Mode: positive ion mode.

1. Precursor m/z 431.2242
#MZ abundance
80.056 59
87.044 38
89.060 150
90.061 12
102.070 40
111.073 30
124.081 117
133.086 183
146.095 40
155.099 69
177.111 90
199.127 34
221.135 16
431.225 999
Best ion formula, uncertain: C19H36NaO9+. This ion alone may not settle the call. It comes off at 225 s.

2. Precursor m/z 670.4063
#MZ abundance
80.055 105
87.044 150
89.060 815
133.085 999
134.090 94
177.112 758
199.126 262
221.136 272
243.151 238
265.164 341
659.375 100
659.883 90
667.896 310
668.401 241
Low-mass fragments fit 89.060 C4H9O2+, 87.044 C4H7O2+. Commonly read as 89.060 (polyethylene glycol unit), though other structures fit. It comes off at 226 s.

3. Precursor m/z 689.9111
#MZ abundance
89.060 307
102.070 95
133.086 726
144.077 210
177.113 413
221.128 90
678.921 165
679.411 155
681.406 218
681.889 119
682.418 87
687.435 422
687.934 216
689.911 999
Low-mass fragments fit 133.086 C6H13O3+, 89.060 C4H9O2+. Commonly read as 133.086 (polyethylene glycol unit), 89.060 (polyethylene glycol unit), though other structures fit. It comes off at 226 s.

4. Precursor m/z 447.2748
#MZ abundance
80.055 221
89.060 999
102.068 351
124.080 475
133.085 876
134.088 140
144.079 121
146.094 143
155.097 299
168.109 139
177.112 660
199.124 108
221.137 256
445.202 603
Best ion formula, uncertain: C26H39O6+. This ion alone may not settle the call. (p = 0.57). It comes off at 226 s.

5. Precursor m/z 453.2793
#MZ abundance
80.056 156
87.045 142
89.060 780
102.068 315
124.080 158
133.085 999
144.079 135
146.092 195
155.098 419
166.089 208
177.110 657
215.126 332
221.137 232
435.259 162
Low-mass fragments fit 89.060 C4H9O2+, 87.045 C4H7O2+. Commonly read as 89.060 (polyethylene glycol unit), though other structures fit. It comes off at 227 s.

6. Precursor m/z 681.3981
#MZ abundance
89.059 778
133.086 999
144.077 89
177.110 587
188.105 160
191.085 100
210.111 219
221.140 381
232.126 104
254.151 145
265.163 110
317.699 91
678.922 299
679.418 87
Low-mass fragments fit 89.059 C4H9O2+. Commonly read as 89.059 (polyethylene glycol unit), though other structures fit. It comes off at 227 s.

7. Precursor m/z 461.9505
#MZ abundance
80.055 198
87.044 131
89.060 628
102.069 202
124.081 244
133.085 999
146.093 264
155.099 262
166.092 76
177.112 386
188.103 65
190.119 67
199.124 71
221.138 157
Low-mass fragments fit 89.060 C4H9O2+, 87.044 C4H7O2+. Commonly read as 89.060 (polyethylene glycol unit), though other structures fit. It comes off at 228 s.

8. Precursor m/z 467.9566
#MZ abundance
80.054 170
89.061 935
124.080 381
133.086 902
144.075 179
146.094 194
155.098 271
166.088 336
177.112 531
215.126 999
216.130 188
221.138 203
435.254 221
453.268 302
Unassigned. It comes off at 228 s.

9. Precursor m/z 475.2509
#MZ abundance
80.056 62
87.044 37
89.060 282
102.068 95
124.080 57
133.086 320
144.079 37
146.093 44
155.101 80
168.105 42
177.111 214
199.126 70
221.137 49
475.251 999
Ion C21H40NaO10+, likely [M+Na]+ of C21H40O10; structure open. This ion alone may not settle the call. (p = 0.75). It comes off at 229 s.
Peaks:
87.044 C4H7O2+
89.060 C4H9O2+
133.086 C6H13O3+
221.137 C10H21O5+
475.251 precursor

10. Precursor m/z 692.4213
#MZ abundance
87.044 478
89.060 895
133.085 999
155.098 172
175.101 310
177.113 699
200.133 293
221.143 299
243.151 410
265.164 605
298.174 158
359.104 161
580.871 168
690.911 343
Best ion formula, uncertain: C34H62NO13+. A better scan would help confirm this. It comes off at 229 s.

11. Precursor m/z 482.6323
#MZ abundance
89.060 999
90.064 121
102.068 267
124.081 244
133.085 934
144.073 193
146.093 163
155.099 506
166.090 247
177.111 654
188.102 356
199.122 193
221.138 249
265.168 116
Low-mass fragments fit 89.060 C4H9O2+. Commonly read as 89.060 (polyethylene glycol unit), though other structures fit. It comes off at 230 s.

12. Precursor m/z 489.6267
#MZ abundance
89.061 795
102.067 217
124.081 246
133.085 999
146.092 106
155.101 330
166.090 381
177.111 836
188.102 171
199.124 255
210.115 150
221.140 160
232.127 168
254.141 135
Unassigned. It comes off at 230 s.

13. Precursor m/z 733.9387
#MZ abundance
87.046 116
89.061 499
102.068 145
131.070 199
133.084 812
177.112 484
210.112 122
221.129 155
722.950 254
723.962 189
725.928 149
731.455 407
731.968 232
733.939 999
Low-mass fragments fit 131.070 C6H11O3+. It comes off at 230 s.

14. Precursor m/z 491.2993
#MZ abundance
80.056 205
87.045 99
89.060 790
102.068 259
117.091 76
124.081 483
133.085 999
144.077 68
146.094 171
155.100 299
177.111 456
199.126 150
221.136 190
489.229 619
Best ion formula, uncertain: C28H43O7+. This ion alone may not settle the call. (p = 0.63). It comes off at 231 s.
Peaks:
87.045 C4H7O2+
117.091 C6H13O2+

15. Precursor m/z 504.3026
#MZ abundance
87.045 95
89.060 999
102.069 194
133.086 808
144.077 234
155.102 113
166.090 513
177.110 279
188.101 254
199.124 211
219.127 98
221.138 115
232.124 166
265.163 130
Best ion formula, uncertain: C21H46NO12+. A better scan would help confirm this. (p = 0.80). It comes off at 231 s.
Peaks:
89.060 C4H9O2+
133.086 C6H13O3+
221.138 C10H21O5+
232.124 C18H16+•
265.163 C12H25O6+

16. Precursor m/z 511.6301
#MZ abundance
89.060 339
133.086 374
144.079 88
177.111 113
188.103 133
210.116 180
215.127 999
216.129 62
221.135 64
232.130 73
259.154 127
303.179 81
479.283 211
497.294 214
Low-mass fragments fit 133.086 C6H13O3+, 89.060 C4H9O2+. Commonly read as 133.086 (polyethylene glycol unit), 89.060 (polyethylene glycol unit), though other structures fit. It comes off at 231 s.

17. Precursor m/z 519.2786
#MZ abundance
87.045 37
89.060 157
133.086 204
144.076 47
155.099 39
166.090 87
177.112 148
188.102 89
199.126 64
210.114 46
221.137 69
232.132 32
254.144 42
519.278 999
Best ion formula, uncertain: C25H43O11+. A better scan would help confirm this. (p = 0.89). It comes off at 232 s.
Peaks:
87.045 C4H7O2+
89.060 C4H9O2+
133.086 C6H13O3+
221.137 C10H21O5+
519.278 precursor
Possible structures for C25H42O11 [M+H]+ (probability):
O=Cc1ccc(OCCOCCOCCOCCOCCOCCOCCOCCOCCO)cc1: 0.17
something else: 0.83

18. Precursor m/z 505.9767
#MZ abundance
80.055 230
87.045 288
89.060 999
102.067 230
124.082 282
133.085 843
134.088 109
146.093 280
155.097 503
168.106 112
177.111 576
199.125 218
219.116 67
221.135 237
Low-mass fragments fit 89.060 C4H9O2+, 87.045 C4H7O2+. Commonly read as 89.060 (polyethylene glycol unit), though other structures fit. It comes off at 233 s.

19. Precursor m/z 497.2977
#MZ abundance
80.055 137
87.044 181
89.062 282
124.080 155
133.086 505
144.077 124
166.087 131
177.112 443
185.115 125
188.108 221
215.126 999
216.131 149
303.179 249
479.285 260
Neutral losses: H2O to 479.285. Low-mass fragments fit 133.086 C6H13O3+, 87.044 C4H7O2+. Commonly read as 133.086 (polyethylene glycol unit), though other structures fit. It comes off at 233 s.

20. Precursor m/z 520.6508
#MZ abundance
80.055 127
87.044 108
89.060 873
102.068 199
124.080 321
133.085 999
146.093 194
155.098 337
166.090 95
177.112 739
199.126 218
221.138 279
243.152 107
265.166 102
Low-mass fragments fit 89.060 C4H9O2+, 87.044 C4H7O2+. Commonly read as 89.060 (polyethylene glycol unit), though other structures fit. It comes off at 233 s.

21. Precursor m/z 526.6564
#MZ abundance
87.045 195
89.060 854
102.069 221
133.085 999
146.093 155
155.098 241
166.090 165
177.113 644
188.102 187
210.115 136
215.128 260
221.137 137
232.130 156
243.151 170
Low-mass fragments fit 89.060 C4H9O2+, 87.045 C4H7O2+. Commonly read as 89.060 (polyethylene glycol unit), though other structures fit. It comes off at 233 s.

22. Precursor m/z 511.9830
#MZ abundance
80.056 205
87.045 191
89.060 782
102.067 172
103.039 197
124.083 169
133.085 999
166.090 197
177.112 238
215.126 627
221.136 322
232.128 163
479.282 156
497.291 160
Low-mass fragments fit 103.039 C4H7O3+, 89.060 C4H9O2+, 87.045 C4H7O2+. Commonly read as 89.060 (polyethylene glycol unit), though other structures fit. It comes off at 234 s.

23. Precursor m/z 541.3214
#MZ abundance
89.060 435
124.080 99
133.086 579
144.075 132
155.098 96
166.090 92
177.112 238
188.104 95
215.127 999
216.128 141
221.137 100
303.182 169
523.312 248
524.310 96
Best ion formula, uncertain: C25H49O12+. (p = 0.71). It comes off at 234 s.
Peaks:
89.060 C4H9O2+
133.086 C6H13O3+
215.127 C11H19O4+
221.137 C10H21O5+
523.312 C25H47O11+
Possible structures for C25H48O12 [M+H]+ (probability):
O=C(O)CCCCCCCC(=O)OCCOCCOCCOCCOCCOCCOCCOCCO (in silico): 0.17
something else: 0.83

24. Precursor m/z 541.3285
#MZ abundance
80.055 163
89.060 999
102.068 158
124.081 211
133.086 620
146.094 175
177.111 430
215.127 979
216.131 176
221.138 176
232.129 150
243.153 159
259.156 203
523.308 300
Low-mass fragments fit 133.086 C6H13O3+, 89.060 C4H9O2+. Commonly read as 133.086 (polyethylene glycol unit), 89.060 (polyethylene glycol unit), though other structures fit. It comes off at 235 s.

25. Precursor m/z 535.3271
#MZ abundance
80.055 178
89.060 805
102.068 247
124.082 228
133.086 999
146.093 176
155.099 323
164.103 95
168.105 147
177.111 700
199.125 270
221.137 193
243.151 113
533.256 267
Best ion formula, uncertain: C30H47O8+. A better scan would help confirm this. (p = 0.72). It comes off at 235 s.

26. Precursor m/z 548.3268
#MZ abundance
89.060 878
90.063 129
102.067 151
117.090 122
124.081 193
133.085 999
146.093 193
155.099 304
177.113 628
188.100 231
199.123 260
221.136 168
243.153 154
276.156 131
Low-mass fragments fit 89.060 C4H9O2+. Commonly read as 89.060 (polyethylene glycol unit), though other structures fit. It comes off at 235 s.

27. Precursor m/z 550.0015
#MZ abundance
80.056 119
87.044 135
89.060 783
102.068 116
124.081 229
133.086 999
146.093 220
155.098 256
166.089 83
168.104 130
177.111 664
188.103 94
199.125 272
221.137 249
Low-mass fragments fit 89.060 C4H9O2+, 87.044 C4H7O2+. Commonly read as 89.060 (polyethylene glycol unit), though other structures fit. It comes off at 236 s.

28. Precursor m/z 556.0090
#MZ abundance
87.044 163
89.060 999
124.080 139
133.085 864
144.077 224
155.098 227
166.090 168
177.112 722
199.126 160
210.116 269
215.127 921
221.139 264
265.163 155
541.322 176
Low-mass fragments fit 89.060 C4H9O2+, 87.044 C4H7O2+. Commonly read as 89.060 (polyethylene glycol unit), though other structures fit. It comes off at 236 s.

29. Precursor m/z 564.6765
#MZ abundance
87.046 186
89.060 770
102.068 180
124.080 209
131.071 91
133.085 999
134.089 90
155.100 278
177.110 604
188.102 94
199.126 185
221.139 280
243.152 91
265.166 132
Low-mass fragments fit 89.060 C4H9O2+. Commonly read as 89.060 (polyethylene glycol unit), though other structures fit. It comes off at 237 s.

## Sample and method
Organism or sample type: Homo sapiens
Instrument: maXis impact HD
Extract: 90% ethanol-water
Material: stool (fecal swab)
Method: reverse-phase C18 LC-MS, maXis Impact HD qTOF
Dataset: American Gut Phase 1 - Metabolomics
Keywords: human, stool, fecal, metabolome
